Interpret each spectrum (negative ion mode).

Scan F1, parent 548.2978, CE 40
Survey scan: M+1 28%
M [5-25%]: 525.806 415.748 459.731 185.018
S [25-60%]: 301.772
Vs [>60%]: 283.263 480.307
Ion formula probably C24H48NNaO9P-. Another ion of the same compound would help confirm this. Elutes at 2.5 min.
Peak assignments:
- 283.263 C18H35O2-

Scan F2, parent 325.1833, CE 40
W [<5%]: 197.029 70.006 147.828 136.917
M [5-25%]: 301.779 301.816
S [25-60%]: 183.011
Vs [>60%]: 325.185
Ion formula probably C18H29O3S-. Likely class: Benzene and substituted derivatives. Elutes at 3.1 min.
Structure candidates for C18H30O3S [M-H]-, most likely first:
- 4-dodecan-3-ylbenzenesulfonic acid, CCCCCCCCCC(CC)c1ccc(S(=O)(=O)O)cc1 0.15
- 4-dodecan-4-ylbenzenesulfonic acid, CCCCCCCCC(CCC)c1ccc(S(=O)(=O)O)cc1 0.05
- Dodecylbenzenesulfonic acid, CCCCCCCCCCCCc1ccc(S(=O)(=O)O)cc1 0.04
- 4-dodecan-6-ylbenzenesulfonic acid, CCCCCCC(CCCCC)c1ccc(S(=O)(=O)O)cc1 0.03
- 4-dodecan-5-ylbenzenesulfonic acid, CCCCCCCC(CCCC)c1ccc(S(=O)(=O)O)cc1 0.03
- other 0.70
Peak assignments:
- 325.185 precursor
- 183.011 C8H7O3S- (loss of C10H22)

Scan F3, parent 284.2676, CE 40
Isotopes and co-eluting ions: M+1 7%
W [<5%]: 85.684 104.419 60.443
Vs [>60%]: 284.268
Ion formula probably C18H35O2-. What was isolated is the M+1 isotope of that ion. Elutes at 3.1 min.

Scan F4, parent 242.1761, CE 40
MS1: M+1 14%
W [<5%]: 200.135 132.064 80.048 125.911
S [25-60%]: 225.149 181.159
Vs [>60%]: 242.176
Composition C13H24NO3-; not identified further. This scan alone may not settle the call. Elutes at 3.2 min.
Peak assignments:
- 242.176 precursor
- 225.149 C13H21O3- (loss of NH3)
- 181.159 C12H21O- (loss of CH3NO2)

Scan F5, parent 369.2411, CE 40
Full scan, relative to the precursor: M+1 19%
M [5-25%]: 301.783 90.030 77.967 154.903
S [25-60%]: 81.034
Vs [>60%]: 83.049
No confident match or formula. Elutes at 3.4 min.

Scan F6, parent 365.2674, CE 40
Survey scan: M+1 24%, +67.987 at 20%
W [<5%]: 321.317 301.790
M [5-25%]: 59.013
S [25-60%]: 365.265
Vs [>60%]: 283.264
Formula candidates: C20H36F3O2- 0.09. Elutes at 3.5 min.

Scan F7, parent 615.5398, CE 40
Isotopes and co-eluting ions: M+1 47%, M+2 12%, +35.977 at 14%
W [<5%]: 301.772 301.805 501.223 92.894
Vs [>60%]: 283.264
Formula candidates: C37H75O4S- 0.11. Elutes at 3.5 min.

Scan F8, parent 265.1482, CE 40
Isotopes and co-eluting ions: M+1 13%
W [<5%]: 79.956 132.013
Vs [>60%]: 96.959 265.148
Ion formula probably C12H25O4S-. Elutes at 3.5 min.
Structure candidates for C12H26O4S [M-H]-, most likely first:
- Dodecyl sulfate, CCCCCCCCCCCCOS(=O)(=O)O 0.27
- other 0.73
Peak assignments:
- 265.148 precursor
- 96.959 HO4S- (loss of C12H24)

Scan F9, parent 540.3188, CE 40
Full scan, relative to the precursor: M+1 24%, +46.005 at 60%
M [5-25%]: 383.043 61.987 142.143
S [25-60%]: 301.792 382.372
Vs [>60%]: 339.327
Ion formula probably C28H46NO9-. Elutes at 3.6 min.

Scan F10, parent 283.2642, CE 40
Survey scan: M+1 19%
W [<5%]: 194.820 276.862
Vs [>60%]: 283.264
Ion formula probably C18H35O2-. May be an in-source fragment. Elutes at 3.6 min.

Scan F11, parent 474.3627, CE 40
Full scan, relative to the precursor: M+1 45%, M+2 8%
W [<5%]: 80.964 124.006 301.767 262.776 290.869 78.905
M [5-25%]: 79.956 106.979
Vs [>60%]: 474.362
Ion formula probably C26H52NO4S-. Elutes at 3.6 min.

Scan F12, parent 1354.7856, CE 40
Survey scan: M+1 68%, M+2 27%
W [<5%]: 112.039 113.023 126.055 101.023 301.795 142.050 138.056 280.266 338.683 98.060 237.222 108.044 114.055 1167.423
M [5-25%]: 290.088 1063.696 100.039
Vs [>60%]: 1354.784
Tentatively GM2 d20:1/14:0, CCCCCCCCCCCCCCCC=CC(O)C(COC1OC(CO)C(OC2OC(CO)C(OC3OC(CO)C(O)C(O)C3NC(C)=O)C(OC3(C(=O)O)CC(O)C(NC(C)=O)C(C(O)C(O)CO)O3)C2O)C(O)C1O)NC(=O)CCCCCCCCCCCCC or a related isomer (C65H117N3O26, [M-H]-). Elutes at 4.0 min.
Structure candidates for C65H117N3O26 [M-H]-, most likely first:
- GM2 d18:1/16:0, CCCCCCCCCCCCCC=CC(O)C(COC1OC(CO)C(OC2OC(CO)C(OC3OC(CO)C(O)C(O)C3NC(C)=O)C(OC3(C(=O)O)CC(O)C(NC(C)=O)C(C(O)C(O)CO)O3)C2O)C(O)C1O)NC(=O)CCCCCCCCCCCCCCC 0.30
- GM2 d20:1/14:0, CCCCCCCCCCCCCCCC=CC(O)C(COC1OC(CO)C(OC2OC(CO)C(OC3OC(CO)C(O)C(O)C3NC(C)=O)C(OC3(C(=O)O)CC(O)C(NC(C)=O)C(C(O)C(O)CO)O3)C2O)C(O)C1O)NC(=O)CCCCCCCCCCCCC 0.08
- CCCCCCCCCCCCCC=CC(O)C(COC1OC(CO)C(OC2OC(CO)C(OC3OC(COC4(C(=O)O)CC(O)C(NC(C)=O)C(C(O)C(O)CO)O4)C(O)C(O)C3NC(C)=O)C(O)C2O)C(O)C1O)NC(=O)CCCCCCCCCCCCCCC 0.03
- other 0.59
Peak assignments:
- 1354.784 precursor
- 290.088 C11H16NO8-
- 237.222 C16H29O-
- 138.056 C7H8NO2-
- 126.055 C6H8NO2-
- 114.055 C5H8NO2-
- 113.023 C3H3N3O2-•
- 100.039 C4H6NO2-

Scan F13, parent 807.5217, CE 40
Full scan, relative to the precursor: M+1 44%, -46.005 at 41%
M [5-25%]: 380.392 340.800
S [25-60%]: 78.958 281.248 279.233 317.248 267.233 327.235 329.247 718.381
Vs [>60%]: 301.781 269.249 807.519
Ion formula probably C45H76O10P-. Elutes at 4.1 min.
Peak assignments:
- 807.519 precursor
- 329.247 C22H33O2-
- 317.248 C21H33O2-
- 281.248 C18H33O2-
- 279.233 C18H31O2-
- 269.249 C17H33O2-
- 267.233 C17H31O2-

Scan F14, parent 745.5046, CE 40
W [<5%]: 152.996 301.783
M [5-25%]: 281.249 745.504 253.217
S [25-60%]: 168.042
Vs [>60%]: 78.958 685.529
Composition C40H74O10P-; not identified further. This scan alone may not settle the call. The spectrum may be mixed. Elutes at 4.5 min.

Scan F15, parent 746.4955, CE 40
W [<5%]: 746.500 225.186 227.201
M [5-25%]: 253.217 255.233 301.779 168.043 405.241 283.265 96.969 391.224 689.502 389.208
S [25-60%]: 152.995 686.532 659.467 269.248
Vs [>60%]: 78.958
Ion formula probably C39H73NO10P-. Likely class: Glycerophospholipids. Elutes at 4.6 min.
Peak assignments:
- 746.500 precursor
- 659.467 C36H68O8P- (loss of C3H5NO2)
- 405.241 C20H38O6P-
- 389.208 C19H34O6P-
- 283.265 C18H35O2-
- 269.248 C17H33O2-
- 255.233 C16H31O2-
- 253.217 C16H29O2-
- 227.201 C14H27O2-
- 225.186 C14H25O2-
- 168.043 C4H11NO4P-
- 152.995 C3H6O5P-
- 96.969 H2O4P-

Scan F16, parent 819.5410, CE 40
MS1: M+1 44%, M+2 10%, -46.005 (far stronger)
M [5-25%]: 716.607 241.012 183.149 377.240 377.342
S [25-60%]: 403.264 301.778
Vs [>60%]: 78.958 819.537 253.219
Ion formula probably C43H80O12P-. This scan alone may not settle the call. Elutes at 4.7 min.

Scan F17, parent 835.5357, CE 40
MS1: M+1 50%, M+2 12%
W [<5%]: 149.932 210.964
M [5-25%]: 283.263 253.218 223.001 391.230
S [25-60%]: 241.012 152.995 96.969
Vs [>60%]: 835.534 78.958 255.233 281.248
Composition C46H77NO10P-; not identified further. Likely class: Glycerophospholipids. What was isolated is the M+1 isotope of that ion. Elutes at 4.8 min.

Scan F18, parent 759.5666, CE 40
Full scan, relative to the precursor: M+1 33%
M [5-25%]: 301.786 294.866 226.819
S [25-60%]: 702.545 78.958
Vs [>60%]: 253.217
Formula candidates: C41H80N2O8P- 0.49. Elutes at 5.7 min.

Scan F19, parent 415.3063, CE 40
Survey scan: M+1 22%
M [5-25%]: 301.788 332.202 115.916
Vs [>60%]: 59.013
Ion formula probably C23H43O6-. This scan alone may not settle the call. Elutes at 5.7 min.

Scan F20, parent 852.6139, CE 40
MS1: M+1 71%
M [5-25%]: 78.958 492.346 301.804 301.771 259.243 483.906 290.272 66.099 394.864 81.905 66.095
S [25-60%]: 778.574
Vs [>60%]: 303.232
Ion C48H87NO9P-, likely [M+CH3COO]- of C46H84NO7P; structure open. Likely class: Glycerophospholipids. Elutes at 6.2 min.
Peak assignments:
- 778.574 C45H81NO7P- (loss of C3H6O2)
- 492.346 C25H51NO6P-
- 303.232 C20H31O2-
- 259.243 C19H31-
- 78.958 O3P-

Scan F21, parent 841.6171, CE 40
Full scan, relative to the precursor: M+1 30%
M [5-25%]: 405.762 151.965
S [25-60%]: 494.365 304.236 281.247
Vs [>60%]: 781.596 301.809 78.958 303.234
Ion formula probably C47H87NO9P-. What was isolated is the M+1 isotope of that ion. Elutes at 6.3 min.

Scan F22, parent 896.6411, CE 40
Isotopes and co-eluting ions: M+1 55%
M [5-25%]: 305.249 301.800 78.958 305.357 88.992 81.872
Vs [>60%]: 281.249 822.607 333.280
Composition C50H91NO10P-; not identified further. Elutes at 6.3 min.

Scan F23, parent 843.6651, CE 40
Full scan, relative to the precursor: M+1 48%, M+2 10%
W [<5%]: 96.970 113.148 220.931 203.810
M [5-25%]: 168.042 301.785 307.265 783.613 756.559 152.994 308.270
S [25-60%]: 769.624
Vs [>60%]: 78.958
Ion formula probably C47H92N2O8P-. Elutes at 6.4 min.

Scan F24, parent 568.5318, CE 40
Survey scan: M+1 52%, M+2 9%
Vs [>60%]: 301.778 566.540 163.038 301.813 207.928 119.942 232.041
Ion formula probably C35H70NO4-. Much of the strong signal is not assigned to this ion. Elutes at 6.6 min.

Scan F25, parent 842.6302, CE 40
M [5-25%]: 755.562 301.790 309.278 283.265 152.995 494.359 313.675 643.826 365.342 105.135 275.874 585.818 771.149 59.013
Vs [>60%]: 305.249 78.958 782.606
Tentatively the lipid PC O-38:3 (C46H88NO7P, [M+HCOO]-). Elutes at 6.8 min.
Peak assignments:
- 782.606 C45H85NO7P- (loss of C2H4O2)
- 755.562 C46H78NO5P-•
- 365.342 C24H45O2-
- 305.249 C20H33O2-
- 152.995 C3H6O5P-
- 59.013 C2H3O2-

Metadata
Source: Homo sapiens; Rickettsia parkeri
Mass spectrometer: Thermo Q Exactive HF hybrid Orbitrap
Material: A549 cells
Treatment: Rickettsia parkeri infection
Strain: A549
Time: 4 days
Data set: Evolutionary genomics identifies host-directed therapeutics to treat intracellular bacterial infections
